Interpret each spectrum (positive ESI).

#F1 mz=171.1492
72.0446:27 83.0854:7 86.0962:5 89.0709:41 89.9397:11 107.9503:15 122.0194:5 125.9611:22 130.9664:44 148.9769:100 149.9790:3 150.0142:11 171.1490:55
Ion formula probably C9H19N2O+. Much of the strong signal is not assigned to this ion. Observed at 5.1 min.

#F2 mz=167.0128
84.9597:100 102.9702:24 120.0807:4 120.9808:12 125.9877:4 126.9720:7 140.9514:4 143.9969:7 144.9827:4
Likely inorganic or metal-containing ion. Observed at 5.0 min.

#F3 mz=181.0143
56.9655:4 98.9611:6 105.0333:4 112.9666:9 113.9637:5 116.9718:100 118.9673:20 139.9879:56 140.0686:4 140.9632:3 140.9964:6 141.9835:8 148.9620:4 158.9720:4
Likely inorganic or metal-containing ion. Observed at 5.2 min.

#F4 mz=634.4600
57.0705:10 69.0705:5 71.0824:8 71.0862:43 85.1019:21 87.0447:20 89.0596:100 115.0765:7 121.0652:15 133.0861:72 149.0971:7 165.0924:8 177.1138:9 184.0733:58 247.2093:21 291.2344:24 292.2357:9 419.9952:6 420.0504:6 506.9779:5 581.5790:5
Unknown. Observed at 5.2 min.

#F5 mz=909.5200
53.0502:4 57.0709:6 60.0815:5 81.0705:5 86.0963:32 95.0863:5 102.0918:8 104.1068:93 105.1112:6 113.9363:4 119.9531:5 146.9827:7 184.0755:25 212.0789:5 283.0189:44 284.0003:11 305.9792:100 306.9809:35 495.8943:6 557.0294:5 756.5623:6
Unassigned. Observed at 5.1 min.

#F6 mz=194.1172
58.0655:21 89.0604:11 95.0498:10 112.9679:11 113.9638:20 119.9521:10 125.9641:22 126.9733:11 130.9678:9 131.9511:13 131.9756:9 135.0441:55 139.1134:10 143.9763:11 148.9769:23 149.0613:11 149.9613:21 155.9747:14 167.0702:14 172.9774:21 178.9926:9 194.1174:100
C11H16NO2+; most likely C11H15NO2 as [M+H]+. No structure assigned. Much of the strong signal is not assigned to this ion. Observed at 5.1 min.

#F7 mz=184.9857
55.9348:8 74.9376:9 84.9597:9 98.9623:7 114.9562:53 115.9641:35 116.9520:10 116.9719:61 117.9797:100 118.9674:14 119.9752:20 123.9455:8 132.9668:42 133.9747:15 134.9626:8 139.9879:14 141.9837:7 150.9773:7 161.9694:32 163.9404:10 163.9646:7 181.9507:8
Likely inorganic or metal-containing ion. Observed at 5.1 min.

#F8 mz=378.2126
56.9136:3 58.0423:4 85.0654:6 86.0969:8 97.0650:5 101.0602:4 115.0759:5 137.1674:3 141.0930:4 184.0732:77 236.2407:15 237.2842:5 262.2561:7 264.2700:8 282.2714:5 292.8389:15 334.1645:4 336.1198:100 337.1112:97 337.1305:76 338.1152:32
Unknown. Observed at 4.9 min.

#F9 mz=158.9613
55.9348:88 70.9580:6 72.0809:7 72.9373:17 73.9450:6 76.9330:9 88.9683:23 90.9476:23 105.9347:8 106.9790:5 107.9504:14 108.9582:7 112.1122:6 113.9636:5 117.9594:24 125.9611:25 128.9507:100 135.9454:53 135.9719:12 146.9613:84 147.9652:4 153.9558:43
Likely inorganic or metal-containing ion. Observed at 5.0 min.

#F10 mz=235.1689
57.0703:17[C4H9+ (C11H14O2 lost)] 123.0452:1 172.9776:4 179.1065:23[C11H15O2+ (C4H8 lost)] 180.1101:3 190.9908:1 213.9227:3 235.1688:100[C15H23O2+ precursor]
C15H23O2+; most likely C15H22O2 as [M+H]+. No structure assigned. A better scan would help confirm this. Observed at 5.1 min.
Chance of each structure for C15H22O2 [M+H]+: 3,5-Ditert-butyl-4-hydroxybenzaldehyde, CC(C)(C)c1cc(C=O)cc(C(C)(C)C)c1O 0.20; Petasol, C=C(C)C1CC2(C)C(=CC1=O)CCC(O)C2C 0.15; 3,5-Di-tert-butylsalicylaldehyde, CC(C)(C)c1cc(C=O)c(O)c(C(C)(C)C)c1 0.06; none of these 0.59

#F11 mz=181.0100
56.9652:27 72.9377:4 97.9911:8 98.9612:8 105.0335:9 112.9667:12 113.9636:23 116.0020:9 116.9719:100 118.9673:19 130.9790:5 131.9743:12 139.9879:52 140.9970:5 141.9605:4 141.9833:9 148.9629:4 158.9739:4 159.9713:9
Likely inorganic or metal-containing ion. Observed at 4.9 min.

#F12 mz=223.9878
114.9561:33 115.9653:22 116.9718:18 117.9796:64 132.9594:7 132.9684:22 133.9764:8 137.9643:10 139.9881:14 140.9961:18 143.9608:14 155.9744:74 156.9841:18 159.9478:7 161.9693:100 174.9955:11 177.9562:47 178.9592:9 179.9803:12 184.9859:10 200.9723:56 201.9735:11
Likely inorganic or metal-containing ion. Observed at 5.1 min.

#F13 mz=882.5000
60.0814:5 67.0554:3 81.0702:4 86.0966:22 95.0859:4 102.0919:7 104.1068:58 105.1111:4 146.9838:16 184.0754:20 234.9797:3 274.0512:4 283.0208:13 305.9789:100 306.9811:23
No annotation. Observed at 5.1 min.

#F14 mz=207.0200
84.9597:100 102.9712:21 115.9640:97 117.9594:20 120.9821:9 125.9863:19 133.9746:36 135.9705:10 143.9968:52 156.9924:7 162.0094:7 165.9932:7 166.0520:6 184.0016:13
Likely inorganic or metal-containing ion. Observed at 5.2 min.

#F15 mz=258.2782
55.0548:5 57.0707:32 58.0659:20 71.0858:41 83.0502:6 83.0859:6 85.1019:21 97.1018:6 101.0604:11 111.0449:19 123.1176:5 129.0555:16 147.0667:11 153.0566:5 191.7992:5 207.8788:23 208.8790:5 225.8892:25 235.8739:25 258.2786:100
Ion formula C16H36NO+; adduct and structure open. A better scan would help confirm this. Observed at 5.0 min.

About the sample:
MS platform: Q Exactive
Preparation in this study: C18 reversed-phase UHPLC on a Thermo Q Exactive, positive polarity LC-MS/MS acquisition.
Run type: standard
Method: C18 RP-UHPLC, positive mode, Q Exactive
Study: ONR HumanStudy
